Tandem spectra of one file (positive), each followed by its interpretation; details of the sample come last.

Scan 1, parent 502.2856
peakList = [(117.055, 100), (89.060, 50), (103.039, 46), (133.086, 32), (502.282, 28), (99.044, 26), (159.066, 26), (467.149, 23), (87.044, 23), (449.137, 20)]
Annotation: Likely formula C21H40O12 ([M+NH4]+, ion C21H44NO12+). This scan alone may not settle the call. Estimated probability 0.88. RT = 4.7 min

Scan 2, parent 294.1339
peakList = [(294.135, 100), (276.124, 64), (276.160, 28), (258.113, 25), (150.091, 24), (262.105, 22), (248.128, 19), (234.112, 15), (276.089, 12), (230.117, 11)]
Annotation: Neutral losses: H2O to 276.124, 2 H2O to 258.113, CH2O2 to 248.128, C2H4O2 to 234.112. Peaks explained: 276.124 C15H18NO4+, 258.113 C15H16NO3+, 248.128 C14H18NO3+, 150.091 C9H12NO+. Likely formula C15H19NO5 ([M+H]+, ion C15H20NO5+). Estimated probability 0.73. RT = 4.3 min

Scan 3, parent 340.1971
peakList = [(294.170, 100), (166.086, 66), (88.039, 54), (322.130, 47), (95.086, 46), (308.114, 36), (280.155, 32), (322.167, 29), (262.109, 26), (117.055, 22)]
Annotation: Ion formula probably C14H30NO8+. This scan alone may not settle the call. RT = 4.5 min

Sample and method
Source given for the study: environmental samples
Instrument: Q Exactive
Material: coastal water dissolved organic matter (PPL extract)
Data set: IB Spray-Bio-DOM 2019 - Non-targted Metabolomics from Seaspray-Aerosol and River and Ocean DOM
